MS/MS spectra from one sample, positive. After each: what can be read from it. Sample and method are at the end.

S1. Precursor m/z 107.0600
79.054=100
67.029=81 C3H3N2+
66.034=61 C4H4N+
107.060=12 precursor
91.055=8
95.049=7
Assignment: Ion formula C6H7N2+; adduct and structure open. tR 0.5 min.

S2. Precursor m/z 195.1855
89.060=100
72.081=93 C4H10N+
124.112=79 C8H14N+
195.186=53 precursor
178.159=47 C12H20N+
70.065=35 C4H8N+
113.964=24
133.086=22
107.086=22 C8H11+
109.101=14 C8H13+
131.974=12
172.953=11
149.962=11
172.977=8
109.959=8
135.044=8
149.096=8
93.070=8 C7H9+
107.071=8
150.054=7
135.080=6
126.127=6 C8H16N+
109.065=5
81.070=5 C6H9+
126.972=5
121.065=5
95.060=5 C5H7N2+
125.964=4
131.951=4
134.096=4
Assignment: Tentative composition C12H23N2+. tR 0.6 min.

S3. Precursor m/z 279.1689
72.081=100 C4H10N+
262.144=93 C15H20NO3+
208.097=87 C11H14NO3+
279.170=68 precursor
149.024=66 C8H5O3+
116.071=62 C5H10NO2+
136.076=56 C8H10NO+
191.070=34 C11H11O3+
123.044=31 C7H7O2+
70.065=26 C4H8N+
84.081=21 C5H10N+
121.065=19 C8H9O+
161.060=17 C10H9O2+
138.102=17
167.071=17 C9H11O3+
112.087=13
57.070=12 C4H9+
84.960=11
81.070=11 C6H9+
86.097=11 C5H12N+
129.139=11 C7H17N2+
215.060=7
205.169=7 C13H21N2+
193.086=6 C11H13O3+
175.075=6 C11H11O2+
215.023=5
207.102=5 C12H15O3+
237.909=5
67.055=5 C5H7+
125.096=5
147.080=4 C10H11O+
95.060=4 C5H7N2+
99.044=4 C5H7O2+
233.033=4
209.101=4
256.910=4
Assignment: Tentative composition C15H23N2O3+. tR 0.7 min.

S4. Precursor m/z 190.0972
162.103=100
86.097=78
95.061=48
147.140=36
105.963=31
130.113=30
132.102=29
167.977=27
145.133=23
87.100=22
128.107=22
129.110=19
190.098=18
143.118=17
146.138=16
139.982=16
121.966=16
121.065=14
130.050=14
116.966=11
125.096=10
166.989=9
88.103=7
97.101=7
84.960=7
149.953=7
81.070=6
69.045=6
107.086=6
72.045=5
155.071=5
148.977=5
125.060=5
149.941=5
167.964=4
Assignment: C10H12N3O+; most likely C10H11N3O as [M+H]+. No structure assigned. Some main peaks are unassigned, so the spectrum may be mixed. tR 0.7 min.

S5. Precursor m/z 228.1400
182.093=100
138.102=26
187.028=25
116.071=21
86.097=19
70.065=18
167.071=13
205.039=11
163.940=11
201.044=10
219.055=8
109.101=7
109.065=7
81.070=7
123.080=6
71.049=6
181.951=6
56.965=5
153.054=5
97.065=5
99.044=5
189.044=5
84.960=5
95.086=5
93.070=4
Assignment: By mass alone: 109.101 C8H13+, 86.097 C5H12N+, 81.070 C6H9+, 70.065 C4H8N+. tR 0.7 min.

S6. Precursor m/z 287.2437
171.149=100 C9H19N2O+
100.076=89 C5H10NO+
70.065=31 C4H8N+
112.087=27 C5H10N3+
287.243=22 precursor
72.081=16 C4H10N+
86.096=15 C5H12N+
187.144=11 C9H19N2O2+
241.073=10
219.054=10
102.127=9 C6H16N+
95.060=5 C5H7N2+
Assignment: [M+H]+ of C14H30N4O2; best candidate, uncertain: N1,N12-Diacetylspermine, CC(=O)NCCCNCCCCNCCCNC(C)=O. Class: Carboximidic acids and derivatives. tR 0.7 min.
Chance of each structure for C14H30N4O2 [M+H]+: N1,N12-Diacetylspermine, CC(=O)NCCCNCCCCNCCCNC(C)=O (66%); other (34%)

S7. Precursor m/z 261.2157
72.081=100 C4H10N+
74.097=28 C4H12N+
143.107=24 C8H15O2+
144.102=18 C7H14NO2+
244.191=17 C13H26NO3+
125.096=16
261.217=11 precursor
107.086=7 C8H11+
225.197=7 C13H25N2O+
208.170=6 C13H22NO+
70.065=5 C4H8N+
114.092=5 C6H12NO+
243.032=5
84.081=4 C5H10N+
121.065=4 C8H9O+
84.960=4
126.091=4 C7H12NO+
86.097=4 C5H12N+
89.107=4 C4H13N2+
71.050=4 C4H7O+
221.034=4
Assignment: Tentative composition C13H29N2O3+. A better scan would help confirm this. tR 0.8 min.

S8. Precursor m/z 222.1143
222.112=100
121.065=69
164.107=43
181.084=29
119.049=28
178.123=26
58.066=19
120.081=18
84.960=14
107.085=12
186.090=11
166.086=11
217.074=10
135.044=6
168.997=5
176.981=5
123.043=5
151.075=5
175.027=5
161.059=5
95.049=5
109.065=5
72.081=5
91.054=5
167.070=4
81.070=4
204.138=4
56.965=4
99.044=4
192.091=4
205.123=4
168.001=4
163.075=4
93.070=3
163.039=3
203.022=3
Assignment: By mass alone: 120.081 C8H10N+, 107.085 C8H11+, 93.070 C7H9+, 91.054 C7H7+, 81.070 C6H9+, 72.081 C4H10N+, 58.066 C3H8N+. tR 0.9 min.

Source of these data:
Organism: Homo sapiens
Instrument: Q Exactive
Run details: material: vagina; extract: ethanol-water (9:1); method: C18 positive ESI, Q Exactive; clinical group: healthy
Data set: Amerindians UrbanizationGradient
Keywords: feces, urine, skin, urban
